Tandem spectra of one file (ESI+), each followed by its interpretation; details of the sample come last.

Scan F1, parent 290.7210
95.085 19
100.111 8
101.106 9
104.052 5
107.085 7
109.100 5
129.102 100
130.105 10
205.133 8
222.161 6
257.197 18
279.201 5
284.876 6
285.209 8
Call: Unknown. RT = 5.5 min

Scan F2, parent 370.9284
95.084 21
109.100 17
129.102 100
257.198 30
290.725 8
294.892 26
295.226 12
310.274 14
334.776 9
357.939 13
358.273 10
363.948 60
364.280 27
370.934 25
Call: Not annotated. RT = 5.5 min

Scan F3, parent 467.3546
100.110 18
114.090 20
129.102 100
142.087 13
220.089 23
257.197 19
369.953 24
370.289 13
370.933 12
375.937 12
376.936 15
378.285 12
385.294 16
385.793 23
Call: Low-mass fragments fit 100.110 C6H14N+. RT = 5.5 min

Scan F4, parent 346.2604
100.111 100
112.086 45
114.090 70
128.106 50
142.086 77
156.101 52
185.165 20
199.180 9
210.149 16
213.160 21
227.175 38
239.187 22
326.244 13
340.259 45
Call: Formula candidates: C18H36NO5+ (score 0.10, explains 58%). Low-mass fragments fit 100.111 C6H14N+. RT = 5.6 min

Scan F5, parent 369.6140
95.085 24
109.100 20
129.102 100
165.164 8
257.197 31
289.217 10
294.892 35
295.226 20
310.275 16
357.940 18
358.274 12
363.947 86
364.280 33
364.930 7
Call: Low-mass fragments fit 165.164 C12H21+. RT = 5.6 min

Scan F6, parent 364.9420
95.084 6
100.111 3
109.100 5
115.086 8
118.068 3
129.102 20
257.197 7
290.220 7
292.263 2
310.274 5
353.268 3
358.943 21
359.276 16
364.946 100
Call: Low-mass fragments fit 115.086 C5H11N2O+, 100.111 C6H14N+. RT = 5.6 min

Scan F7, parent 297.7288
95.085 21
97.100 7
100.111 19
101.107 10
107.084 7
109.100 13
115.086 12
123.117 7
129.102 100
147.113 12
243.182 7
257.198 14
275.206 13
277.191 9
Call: Low-mass fragments fit 97.100 C7H13+. RT = 5.7 min

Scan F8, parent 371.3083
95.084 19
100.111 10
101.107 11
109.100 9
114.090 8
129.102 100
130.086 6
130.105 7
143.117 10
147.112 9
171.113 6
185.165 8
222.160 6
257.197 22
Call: Low-mass fragments fit 101.107 C5H13N2+, 100.111 C6H14N+. RT = 5.7 min

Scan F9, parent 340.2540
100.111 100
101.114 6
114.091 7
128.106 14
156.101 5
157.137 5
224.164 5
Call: Formula candidates: C18H34N3O3+ (score 0.12, explains 83%). Low-mass fragments fit 100.111 C6H14N+. RT = 5.7 min

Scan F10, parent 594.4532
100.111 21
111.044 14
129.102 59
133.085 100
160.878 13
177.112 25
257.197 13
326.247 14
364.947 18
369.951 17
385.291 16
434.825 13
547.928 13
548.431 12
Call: Low-mass fragments fit 100.111 C6H14N+. RT = 5.7 min

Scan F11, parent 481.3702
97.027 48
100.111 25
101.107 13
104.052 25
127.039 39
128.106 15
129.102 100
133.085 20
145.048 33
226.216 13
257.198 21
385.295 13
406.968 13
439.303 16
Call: Low-mass fragments fit 101.107 C5H13N2+, 100.111 C6H14N+. RT = 5.7 min

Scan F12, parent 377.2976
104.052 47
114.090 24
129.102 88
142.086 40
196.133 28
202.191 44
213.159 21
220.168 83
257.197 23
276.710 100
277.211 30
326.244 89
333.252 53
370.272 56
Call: Unassigned. RT = 5.8 min

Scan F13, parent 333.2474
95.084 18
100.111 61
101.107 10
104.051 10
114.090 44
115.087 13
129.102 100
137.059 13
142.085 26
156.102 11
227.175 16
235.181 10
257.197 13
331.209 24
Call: Formula candidates: C15H33N4O4+ (score 0.11, explains 84%). Low-mass fragments fit 115.087 C5H11N2O+, 101.107 C5H13N2+, 100.111 C6H14N+. RT = 5.8 min

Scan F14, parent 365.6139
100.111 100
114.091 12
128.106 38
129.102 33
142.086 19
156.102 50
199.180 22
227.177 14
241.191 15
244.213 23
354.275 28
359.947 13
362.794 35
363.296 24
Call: Low-mass fragments fit 100.111 C6H14N+. RT = 5.8 min

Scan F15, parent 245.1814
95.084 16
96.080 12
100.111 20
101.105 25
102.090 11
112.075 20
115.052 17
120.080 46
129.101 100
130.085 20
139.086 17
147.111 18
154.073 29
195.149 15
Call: Formula candidates: C12H25N2O3+ (score 0.16, explains 75%). Low-mass fragments fit 101.105 C5H13N2+. RT = 5.8 min

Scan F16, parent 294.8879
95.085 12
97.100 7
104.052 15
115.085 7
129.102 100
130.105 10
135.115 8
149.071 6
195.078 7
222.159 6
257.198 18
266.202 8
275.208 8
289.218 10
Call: Unassigned. RT = 5.9 min

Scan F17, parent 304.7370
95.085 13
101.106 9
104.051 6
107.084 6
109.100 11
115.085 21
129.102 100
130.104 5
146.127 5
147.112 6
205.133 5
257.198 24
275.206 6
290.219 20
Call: Low-mass fragments fit 101.106 C5H13N2+. RT = 6.0 min

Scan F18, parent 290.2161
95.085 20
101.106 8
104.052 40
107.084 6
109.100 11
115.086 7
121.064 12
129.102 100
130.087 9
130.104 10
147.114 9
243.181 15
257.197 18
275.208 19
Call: Low-mass fragments fit 115.086 C5H11N2O+, 101.106 C5H13N2+. RT = 6.0 min

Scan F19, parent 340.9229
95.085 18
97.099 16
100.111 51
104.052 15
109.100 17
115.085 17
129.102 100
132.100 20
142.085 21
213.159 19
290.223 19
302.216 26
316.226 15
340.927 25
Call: Low-mass fragments fit 115.085 C5H11N2O+, 100.111 C6H14N+, 97.099 C7H13+. RT = 6.1 min

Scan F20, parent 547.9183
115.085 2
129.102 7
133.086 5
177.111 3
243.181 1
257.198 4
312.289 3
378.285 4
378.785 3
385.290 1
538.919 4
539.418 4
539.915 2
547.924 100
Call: Low-mass fragments fit 115.085 C5H11N2O+. RT = 6.1 min

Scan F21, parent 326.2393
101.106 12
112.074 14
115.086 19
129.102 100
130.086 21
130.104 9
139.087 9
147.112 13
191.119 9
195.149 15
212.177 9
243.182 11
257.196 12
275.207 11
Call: Formula candidates: C17H32N3O3+ (score 0.08, explains 88%). Low-mass fragments fit 115.086 C5H11N2O+, 101.106 C5H13N2+. RT = 6.1 min

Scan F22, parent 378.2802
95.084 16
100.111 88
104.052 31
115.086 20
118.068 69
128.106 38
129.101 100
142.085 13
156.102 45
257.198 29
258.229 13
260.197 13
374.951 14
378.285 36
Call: Low-mass fragments fit 115.086 C5H11N2O+, 100.111 C6H14N+. RT = 6.1 min

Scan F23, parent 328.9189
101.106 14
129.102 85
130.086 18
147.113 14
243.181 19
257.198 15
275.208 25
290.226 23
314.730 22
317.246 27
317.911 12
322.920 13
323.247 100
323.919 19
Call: Low-mass fragments fit 101.106 C5H13N2+. RT = 6.1 min

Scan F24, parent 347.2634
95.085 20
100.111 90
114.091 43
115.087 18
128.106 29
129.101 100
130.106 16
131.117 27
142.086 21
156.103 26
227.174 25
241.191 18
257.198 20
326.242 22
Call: Formula candidates: C21H35N2O2+ (score 0.13, explains 84%). Low-mass fragments fit 156.103 C8H14NO2+, 115.087 C5H11N2O+, 100.111 C6H14N+. RT = 6.2 min

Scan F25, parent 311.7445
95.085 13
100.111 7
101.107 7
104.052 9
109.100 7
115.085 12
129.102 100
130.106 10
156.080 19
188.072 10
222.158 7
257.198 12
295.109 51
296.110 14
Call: Low-mass fragments fit 101.107 C5H13N2+, 100.111 C6H14N+. RT = 6.2 min

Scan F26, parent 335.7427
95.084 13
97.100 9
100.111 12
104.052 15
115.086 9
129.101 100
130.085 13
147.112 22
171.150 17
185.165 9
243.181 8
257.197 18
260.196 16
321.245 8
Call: Low-mass fragments fit 115.086 C5H11N2O+, 100.111 C6H14N+, 97.100 C7H13+. RT = 6.2 min

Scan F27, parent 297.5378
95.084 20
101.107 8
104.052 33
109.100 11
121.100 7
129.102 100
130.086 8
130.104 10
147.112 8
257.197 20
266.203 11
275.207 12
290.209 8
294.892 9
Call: No annotation. RT = 6.2 min

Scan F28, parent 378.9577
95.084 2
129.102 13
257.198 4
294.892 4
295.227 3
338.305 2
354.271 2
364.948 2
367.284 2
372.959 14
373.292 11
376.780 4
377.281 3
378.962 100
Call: Unknown. RT = 6.2 min

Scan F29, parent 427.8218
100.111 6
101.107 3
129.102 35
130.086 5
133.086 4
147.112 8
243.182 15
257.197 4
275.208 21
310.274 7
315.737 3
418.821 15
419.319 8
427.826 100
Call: Low-mass fragments fit 101.107 C5H13N2+, 100.111 C6H14N+. RT = 6.2 min

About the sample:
Sample origin: Photorhabdus or Xenorhabdus
MS platform: impact
Preparation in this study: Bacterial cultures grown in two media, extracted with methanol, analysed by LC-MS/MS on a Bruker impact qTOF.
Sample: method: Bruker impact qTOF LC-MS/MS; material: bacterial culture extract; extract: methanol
Project: PhotoXeno Thai screen
